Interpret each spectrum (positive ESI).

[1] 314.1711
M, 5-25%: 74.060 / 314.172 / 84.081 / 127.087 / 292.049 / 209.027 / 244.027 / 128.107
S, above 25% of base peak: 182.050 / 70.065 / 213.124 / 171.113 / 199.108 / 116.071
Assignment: Ion formula C14H24N3O5+; adduct and structure open. Likely class: Polypeptides. (p = 1.00). RT 0.6 min.
Assigned peaks: 314.172: precursor | 213.124: C10H17N2O3+ | 199.108: C9H15N2O3+ | 171.113: C8H15N2O2+ | 128.107: C7H14NO+ | 127.087: C6H11N2O+ | 116.071: C5H10NO2+ | 84.081: C5H10N+ | 74.060: C3H8NO+ | 70.065: C4H8N+

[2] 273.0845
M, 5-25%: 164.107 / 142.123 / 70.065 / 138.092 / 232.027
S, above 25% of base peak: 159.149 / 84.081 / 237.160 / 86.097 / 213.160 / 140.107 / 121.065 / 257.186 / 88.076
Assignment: By mass alone: 164.107 C10H14NO+, 138.092 C8H12NO+, 121.065 C8H9O+, 88.076 C4H10NO+, 86.097 C5H12N+, 84.081 C5H10N+, 70.065 C4H8N+. Commonly read as 86.097 (leucine or isoleucine immonium), 84.081 (lysine or pipecolate immonium), 70.065 (proline immonium), though other structures fit. No formula scored well. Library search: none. RT 0.4 min.

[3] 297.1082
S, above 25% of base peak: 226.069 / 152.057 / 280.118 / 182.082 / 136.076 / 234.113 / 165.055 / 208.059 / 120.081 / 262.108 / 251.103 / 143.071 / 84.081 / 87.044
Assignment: Ion C13H17N2O6+, likely [M+H]+ of C13H16N2O6; structure open. A better scan would help confirm this. (p = 0.86). RT 0.5 min.
Structure candidates for C13H16N2O6 [M+H]+, most likely first: Aspartyltyrosine, NC(CC(=O)O)C(=O)NC(Cc1ccc(O)cc1)C(=O)O, p=0.30 | NC(=O)CC(NC(Cc1ccc(O)cc1)C(=O)O)C(=O)O, p=0.03 | not listed, p=0.67
Assigned peaks: 251.103: C12H15N2O4+ | 182.082: C9H12NO3+ | 165.055: C9H9O3+ | 143.071: C7H11O3+ | 136.076: C8H10NO+ | 120.081: C8H10N+ | 87.044: C4H7O2+ | 84.081: C5H10N+

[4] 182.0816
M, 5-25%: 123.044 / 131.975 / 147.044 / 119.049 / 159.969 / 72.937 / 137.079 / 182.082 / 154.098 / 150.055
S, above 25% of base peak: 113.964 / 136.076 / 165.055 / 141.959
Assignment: Ion formula C9H12NO3+; adduct and structure open. RT 0.5 min.

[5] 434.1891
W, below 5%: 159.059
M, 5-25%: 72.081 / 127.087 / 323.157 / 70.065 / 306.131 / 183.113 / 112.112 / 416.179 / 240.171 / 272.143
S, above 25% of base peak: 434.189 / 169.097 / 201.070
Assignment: Ion C17H32N5O4S2+, likely [M+H]+ of C17H31N5O4S2; structure open. Likely class: Carboxylic acids and derivatives. (p = 0.87). RT 0.4 min.
Assigned peaks: 434.189: precursor | 416.179: C17H30N5O3S2+ | 323.157: C12H27N4O2S2+ | 306.131: C12H24N3O2S2+ | 272.143: C12H22N3O2S+ | 240.171: C12H22N3O2+ | 183.113: C9H15N2O2+ | 169.097: C8H13N2O2+ | 159.059: C6H11N2OS+ | 127.087: C6H11N2O+ | 112.112: C7H14N+ | 72.081: C4H10N+ | 70.065: C4H8N+

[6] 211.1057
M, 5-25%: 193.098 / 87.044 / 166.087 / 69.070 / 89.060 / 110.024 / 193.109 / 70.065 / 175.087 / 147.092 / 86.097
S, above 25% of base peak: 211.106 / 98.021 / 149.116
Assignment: Ion formula C8H16N2NaO3+; adduct and structure open. A better scan would help confirm this. RT 0.6 min.

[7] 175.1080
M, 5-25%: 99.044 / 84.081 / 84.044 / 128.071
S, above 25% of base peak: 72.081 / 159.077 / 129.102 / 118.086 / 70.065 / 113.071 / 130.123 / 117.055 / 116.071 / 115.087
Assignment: [M+H]+ of C7H14N2O3; probably Gly-Val, CC(C)C(NC(=O)CN)C(=O)O or a near isomer. Likely class: Carboxylic acids and derivatives. (p = 0.83). RT 0.4 min.
Structure candidates for C7H14N2O3 [M+H]+, most likely first: Gly-Val, CC(C)C(NC(=O)CN)C(=O)O, p=0.83 | not listed, p=0.17
Assigned peaks: 159.077: C6H11N2O3+ | 129.102: C6H13N2O+ | 128.071: C6H10NO2+ | 118.086: C5H12NO2+ | 117.055: C5H9O3+ | 116.071: C5H10NO2+ | 115.087: C5H11N2O+ | 113.071: C5H9N2O+ | 99.044: C5H7O2+ | 84.081: C5H10N+ | 84.044: C4H6NO+ | 72.081: C4H10N+ | 70.065: C4H8N+

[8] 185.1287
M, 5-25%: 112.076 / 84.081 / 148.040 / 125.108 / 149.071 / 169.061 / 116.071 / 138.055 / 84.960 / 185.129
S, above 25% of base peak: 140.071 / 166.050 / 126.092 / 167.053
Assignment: Ion C9H17N2O2+, likely [M+H]+ of C9H16N2O2; structure open. (p = 0.72). RT 0.4 min.
Structure candidates for C9H16N2O2 [M+H]+, most likely first: CC(=O)NCCCCCNC=C=O (in silico), p=0.10 | N-(4-acetamidobutyl)prop-2-enamide, C=CC(=O)NCCCCNC(C)=O (in silico), p=0.05 | not listed, p=0.85
Assigned peaks: 185.129: precursor | 140.071: C7H10NO2+ | 126.092: C7H12NO+ | 125.108: C7H13N2+ | 116.071: C5H10NO2+ | 112.076: C6H10NO+ | 84.081: C5H10N+

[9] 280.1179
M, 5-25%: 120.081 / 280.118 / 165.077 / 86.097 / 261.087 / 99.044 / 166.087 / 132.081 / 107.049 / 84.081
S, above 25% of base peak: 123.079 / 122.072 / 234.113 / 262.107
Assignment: Best ion formula, uncertain: C14H18NO5+. RT 0.6 min.

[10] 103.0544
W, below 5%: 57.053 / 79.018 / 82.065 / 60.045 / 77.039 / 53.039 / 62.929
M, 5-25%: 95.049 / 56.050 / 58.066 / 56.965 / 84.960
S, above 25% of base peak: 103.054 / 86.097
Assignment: By mass alone: 77.039 C6H5+. No formula scored well. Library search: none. RT 0.5 min.

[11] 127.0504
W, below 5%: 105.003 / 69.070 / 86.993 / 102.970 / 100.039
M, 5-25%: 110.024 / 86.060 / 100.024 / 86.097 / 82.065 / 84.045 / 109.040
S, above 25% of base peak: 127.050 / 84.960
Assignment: Likely Thymine, Cc1cnc(O)nc1O (C5H6N2O2, [M+H]+). RT 0.4 min.

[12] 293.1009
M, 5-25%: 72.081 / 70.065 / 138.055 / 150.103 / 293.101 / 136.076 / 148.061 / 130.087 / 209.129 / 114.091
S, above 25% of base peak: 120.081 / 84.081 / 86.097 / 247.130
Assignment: By mass alone: 150.103 C8H12N3+, 148.061 C5H10NO4+, 138.055 C7H8NO2+, 136.076 C8H10NO+, 130.087 C6H12NO2+, 120.081 C8H10N+, 114.091 C6H12NO+, 86.097 C5H12N+, 84.081 C5H10N+, 72.081 C4H10N+, 70.065 C4H8N+. Commonly read as 120.081 (phenylalanine immonium), 86.097 (leucine or isoleucine immonium), 84.081 (lysine or pipecolate immonium), though other structures fit. No formula scored well. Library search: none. RT 0.6 min.

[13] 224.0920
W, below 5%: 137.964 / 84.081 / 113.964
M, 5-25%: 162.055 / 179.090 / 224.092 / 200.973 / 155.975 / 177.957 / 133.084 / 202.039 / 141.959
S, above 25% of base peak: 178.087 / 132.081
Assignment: Ion C11H14NO4+, likely [M+H]+ of C11H13NO4; structure open. A better scan would help confirm this. (p = 0.89). RT 0.6 min.
Assigned peaks: 224.092: precursor | 178.087: C10H12NO2+ | 162.055: C9H8NO2+ | 132.081: C9H10N+ | 84.081: C5H10N+

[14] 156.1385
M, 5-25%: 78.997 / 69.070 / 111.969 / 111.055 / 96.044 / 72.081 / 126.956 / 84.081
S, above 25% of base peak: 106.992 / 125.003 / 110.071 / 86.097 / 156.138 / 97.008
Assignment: Ion formula C9H18NO+; adduct and structure open. A better scan would help confirm this. Much of the strong signal is not assigned to this ion. RT 0.5 min.

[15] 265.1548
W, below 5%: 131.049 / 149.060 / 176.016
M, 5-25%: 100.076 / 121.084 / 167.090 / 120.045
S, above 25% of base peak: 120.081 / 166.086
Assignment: Tentatively 2-(5-aminopentanoylamino)-3-phenylpropanoic acid, NCCCCC(=O)NC(Cc1ccccc1)C(=O)O or a related isomer (C14H20N2O3, [M+H]+). Likely class: Carboxylic acids and derivatives. (p = 0.52). RT 0.5 min.
Structure candidates for C14H20N2O3 [M+H]+, most likely first: 2-(5-aminopentanoylamino)-3-phenylpropanoic acid, NCCCCC(=O)NC(Cc1ccccc1)C(=O)O, p=0.24 | 2-(4-aminopentanoylamino)-3-phenylpropanoic acid, CC(N)CCC(=O)NC(Cc1ccccc1)C(=O)O, p=0.11 | 2-[(4-amino-2-methylbutanoyl)amino]-3-phenylpropanoic acid, CC(CCN)C(=O)NC(Cc1ccccc1)C(=O)O, p=0.04 | not listed, p=0.61
Assigned peaks: 166.086: C9H12NO2+ | 120.081: C8H10N+ | 120.045: C7H6NO+ | 100.076: C5H10NO+

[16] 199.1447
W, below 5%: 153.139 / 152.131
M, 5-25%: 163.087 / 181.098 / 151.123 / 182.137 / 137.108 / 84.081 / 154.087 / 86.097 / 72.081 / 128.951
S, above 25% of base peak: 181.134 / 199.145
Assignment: Ion C10H19N2O2+, likely [M+H]+ of C10H18N2O2; structure open. (p = 0.73). RT 0.4 min.
Assigned peaks: 199.145: precursor | 181.134: C10H17N2O+ | 154.087: C8H12NO2+ | 153.139: C9H17N2+ | 151.123: C9H15N2+ | 137.108: C8H13N2+ | 86.097: C5H12N+ | 84.081: C5H10N+ | 72.081: C4H10N+

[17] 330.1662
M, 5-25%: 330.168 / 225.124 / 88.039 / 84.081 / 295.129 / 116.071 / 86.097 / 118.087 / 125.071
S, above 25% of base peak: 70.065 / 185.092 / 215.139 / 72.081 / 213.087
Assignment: Tentatively Asp-Pro-Val, CC(C)C(NC(=O)C1CCCN1C(=O)C(N)CC(=O)O)C(=O)O or a related isomer (C14H23N3O6, [M+H]+). Likely class: Carboxylic acids and derivatives. (p = 0.66). RT 0.6 min.
Structure candidates for C14H23N3O6 [M+H]+, most likely first: Asp-Pro-Val, CC(C)C(NC(=O)C1CCCN1C(=O)C(N)CC(=O)O)C(=O)O, p=0.66 | not listed, p=0.34
Assigned peaks: 330.168: precursor | 295.129: C14H19N2O5+ | 225.124: C11H17N2O3+ | 215.139: C10H19N2O3+ | 213.087: C9H13N2O4+ | 185.092: C8H13N2O3+ | 125.071: C6H9N2O+ | 118.087: C5H12NO2+ | 116.071: C5H10NO2+ | 88.039: C3H6NO2+ | 86.097: C5H12N+ | 84.081: C5H10N+ | 72.081: C4H10N+ | 70.065: C4H8N+

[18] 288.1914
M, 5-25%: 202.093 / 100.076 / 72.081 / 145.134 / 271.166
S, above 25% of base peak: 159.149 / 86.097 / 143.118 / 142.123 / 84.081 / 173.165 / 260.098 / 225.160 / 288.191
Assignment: Ion C13H26N3O4+, likely [M+H]+ of C13H25N3O4; structure open. A better scan would help confirm this. (p = 0.74). RT 0.6 min.
Assigned peaks: 288.191: precursor | 271.166: C13H23N2O4+ | 225.160: C12H21N2O2+ | 173.165: C9H21N2O+ | 159.149: C8H19N2O+ | 145.134: C7H17N2O+ | 143.118: C7H15N2O+ | 142.123: C8H16NO+ | 100.076: C5H10NO+ | 86.097: C5H12N+ | 84.081: C5H10N+ | 72.081: C4H10N+

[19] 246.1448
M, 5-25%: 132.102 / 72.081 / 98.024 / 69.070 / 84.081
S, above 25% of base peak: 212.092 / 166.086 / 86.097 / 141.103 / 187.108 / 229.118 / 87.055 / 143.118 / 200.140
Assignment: Ion C10H20N3O4+, likely [M+H]+ of C10H19N3O4; structure open. Likely class: Carboxylic acids and derivatives. (p = 0.96). RT 0.5 min.
Structure candidates for C10H19N3O4 [M+H]+, most likely first: Asparaginyl-Isoleucine, CCC(C)C(NC(=O)C(N)CC(N)=O)C(=O)O, p=0.18 | Asn-Leu, CC(C)CC(NC(=O)C(N)CC(N)=O)C(=O)O, p=0.04 | not listed, p=0.78
Assigned peaks: 229.118: C10H17N2O4+ | 200.140: C9H18N3O2+ | 187.108: C8H15N2O3+ | 166.086: C9H12NO2+ | 143.118: C7H15N2O+ | 141.103: C7H13N2O+ | 132.102: C6H14NO2+ | 98.024: C4H4NO2+ | 87.055: C3H7N2O+ | 86.097: C5H12N+ | 84.081: C5H10N+ | 72.081: C4H10N+ | 69.070: C5H9+

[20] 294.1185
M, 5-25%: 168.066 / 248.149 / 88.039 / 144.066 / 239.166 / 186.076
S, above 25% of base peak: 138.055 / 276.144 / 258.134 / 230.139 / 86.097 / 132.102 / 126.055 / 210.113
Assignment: Tentatively N-Acetylmuramic Acid, CC(=O)NC1C(O)OC(CO)C(O)C1OC(C)C(=O)O (C11H19NO8, [M+H]+). RT 0.4 min.

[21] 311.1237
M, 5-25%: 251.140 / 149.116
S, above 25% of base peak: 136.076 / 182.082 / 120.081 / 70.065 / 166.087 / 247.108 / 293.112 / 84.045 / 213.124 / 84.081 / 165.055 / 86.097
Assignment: [M+H]+ of C14H18N2O6; probably alpha-Glutamyl-Tyrosine, NC(CCC(=O)O)C(=O)NC(Cc1ccc(O)cc1)C(=O)O or a near isomer. Likely class: Carboxylic acids and derivatives. (p = 0.71). RT 0.5 min.
Structure candidates for C14H18N2O6 [M+H]+, most likely first: alpha-Glutamyl-Tyrosine, NC(CCC(=O)O)C(=O)NC(Cc1ccc(O)cc1)C(=O)O, p=0.71 | not listed, p=0.29
Assigned peaks: 247.108: C13H15N2O3+ | 213.124: C10H17N2O3+ | 182.082: C9H12NO3+ | 166.087: C9H12NO2+ | 165.055: C9H9O3+ | 136.076: C8H10NO+ | 120.081: C8H10N+ | 86.097: C5H12N+ | 84.081: C5H10N+ | 84.045: C4H6NO+ | 70.065: C4H8N+

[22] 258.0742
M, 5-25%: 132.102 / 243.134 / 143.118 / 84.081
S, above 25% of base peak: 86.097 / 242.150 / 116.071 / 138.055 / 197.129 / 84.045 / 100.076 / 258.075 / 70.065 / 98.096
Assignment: Tentatively pantothenic acid, CC(C)(CO)C(O)C(=O)NCCC(=O)O (C9H17NO5, [M+K]+). This ion alone may not settle the call. (p = 0.58). RT 0.6 min.
Assigned peaks: 258.075: precursor | 138.055: C7H8NO2+ | 132.102: C6H14NO2+ | 116.071: C5H10NO2+ | 100.076: C5H10NO+ | 98.096: C6H12N+ | 86.097: C5H12N+ | 84.081: C5H10N+ | 84.045: C4H6NO+ | 70.065: C4H8N+

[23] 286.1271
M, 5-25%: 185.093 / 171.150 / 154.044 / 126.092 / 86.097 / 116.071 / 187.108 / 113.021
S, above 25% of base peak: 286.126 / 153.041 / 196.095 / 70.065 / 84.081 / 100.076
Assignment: Best ion formula, uncertain: C11H21NNaO6+. This ion alone may not settle the call. (p = 0.88). RT 0.4 min.
Assigned peaks: 286.126: precursor | 196.095: C8H15NNaO3+ | 126.092: C7H12NO+ | 116.071: C5H10NO2+ | 113.021: C3H6NaO3+ | 100.076: C5H10NO+ | 86.097: C5H12N+ | 84.081: C5H10N+ | 70.065: C4H8N+

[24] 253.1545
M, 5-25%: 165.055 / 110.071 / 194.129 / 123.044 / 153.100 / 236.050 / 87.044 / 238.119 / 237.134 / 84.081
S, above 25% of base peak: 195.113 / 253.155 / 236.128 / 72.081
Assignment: Ion C13H21N2O3+, likely [M+H]+ of C13H20N2O3; structure open. (p = 0.76). RT 0.5 min.
Structure candidates for C13H20N2O3 [M+H]+, most likely first: N-(4-aminobutyl)-3-(3,4-dihydroxyphenyl)propanimidic acid, NCCCCNC(=O)CCc1ccc(O)c(O)c1, p=0.44 | NCCCCNC(Cc1ccc(O)cc1)C(=O)O, p=0.08 | not listed, p=0.48
Assigned peaks: 253.155: precursor | 236.128: C13H18NO3+ | 195.113: C10H15N2O2+ | 165.055: C9H9O3+ | 123.044: C7H7O2+ | 87.044: C4H7O2+ | 84.081: C5H10N+ | 72.081: C4H10N+

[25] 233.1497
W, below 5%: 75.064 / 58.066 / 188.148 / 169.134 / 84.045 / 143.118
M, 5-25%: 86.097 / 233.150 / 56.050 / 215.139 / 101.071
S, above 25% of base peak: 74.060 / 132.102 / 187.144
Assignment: Ion C10H21N2O4+, likely [M+H]+ of C10H20N2O4; structure open. Likely class: Carboxylic acids and derivatives. (p = 0.99). RT 0.6 min.
Structure candidates for C10H20N2O4 [M+H]+, most likely first: Threonylleucine, CC(C)CC(NC(=O)C(N)C(C)O)C(=O)O, p=0.30 | Thr-Ile, CCC(C)C(NC(=O)C(N)C(C)O)C(=O)O, p=0.10 | not listed, p=0.60
Assigned peaks: 233.150: precursor | 215.139: C10H19N2O3+ | 187.144: C9H19N2O2+ | 132.102: C6H14NO2+ | 101.071: C4H9N2O+ | 86.097: C5H12N+ | 74.060: C3H8NO+ | 56.050: C3H6N+

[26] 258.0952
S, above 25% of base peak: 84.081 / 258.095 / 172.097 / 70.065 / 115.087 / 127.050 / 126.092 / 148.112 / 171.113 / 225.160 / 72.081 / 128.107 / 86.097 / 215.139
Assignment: Best ion formula, uncertain: C9H17NNaO6+. This ion alone may not settle the call. (p = 0.82). RT 0.4 min.
Assigned peaks: 258.095: precursor | 172.097: C8H14NO3+ | 128.107: C7H14NO+ | 126.092: C7H12NO+ | 86.097: C5H12N+ | 84.081: C5H10N+ | 72.081: C4H10N+ | 70.065: C4H8N+

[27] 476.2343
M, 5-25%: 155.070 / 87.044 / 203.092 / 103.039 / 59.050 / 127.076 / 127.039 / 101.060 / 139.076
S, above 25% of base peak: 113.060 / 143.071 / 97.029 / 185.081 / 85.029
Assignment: Ion C18H38NO13+, likely [M+NH4]+ of C18H34O13; structure open. (p = 0.88). RT 0.5 min.
Assigned peaks: 203.092: C9H15O5+ | 185.081: C9H13O4+ | 155.070: C8H11O3+ | 143.071: C7H11O3+ | 139.076: C8H11O2+ | 127.076: C7H11O2+ | 127.039: C6H7O3+ | 113.060: C6H9O2+ | 103.039: C4H7O3+ | 101.060: C5H9O2+ | 97.029: C5H5O2+ | 87.044: C4H7O2+ | 85.029: C4H5O2+ | 59.050: C3H7O+

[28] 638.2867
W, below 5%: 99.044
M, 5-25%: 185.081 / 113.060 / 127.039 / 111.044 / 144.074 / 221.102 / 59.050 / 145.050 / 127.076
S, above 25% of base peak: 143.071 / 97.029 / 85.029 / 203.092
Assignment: Ion C24H48NO18+, likely [M+NH4]+ of C24H44O18; structure open. Likely class: Organooxygen compounds. (p = 0.89). RT 0.4 min.
Assigned peaks: 221.102: C9H17O6+ | 203.092: C9H15O5+ | 185.081: C9H13O4+ | 145.050: C6H9O4+ | 143.071: C7H11O3+ | 127.076: C7H11O2+ | 127.039: C6H7O3+ | 113.060: C6H9O2+ | 111.044: C6H7O2+ | 99.044: C5H7O2+ | 97.029: C5H5O2+ | 85.029: C4H5O2+ | 59.050: C3H7O+

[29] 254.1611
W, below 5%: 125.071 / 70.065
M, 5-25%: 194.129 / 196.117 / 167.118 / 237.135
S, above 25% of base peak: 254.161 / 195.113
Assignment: Tentatively Verpacamide A, NC(N)=NCCCC1NC(=O)C2CCCN2C1=O or a related isomer (C11H19N5O2, [M+H]+). Likely class: Carboxylic acids and derivatives. (p = 0.60). RT 0.4 min.
Structure candidates for C11H19N5O2 [M+H]+, most likely first: Verpacamide A, NC(N)=NCCCC1NC(=O)C2CCCN2C1=O, p=0.60 | not listed, p=0.40
Assigned peaks: 254.161: precursor | 237.135: C11H17N4O2+ | 195.113: C10H15N2O2+ | 194.129: C10H16N3O+ | 167.118: C9H15N2O+

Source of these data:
Source: Homo sapiens
Instrument: Q Exactive
Preparation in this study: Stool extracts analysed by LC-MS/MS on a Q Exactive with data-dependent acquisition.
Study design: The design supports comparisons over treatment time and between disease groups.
Clinical group: Crohn's disease
Time: week 6
Material: feces
Dataset: Untargeted Metabolomics Samples UCSD
Tags: untargeted metabolomics, LCMS
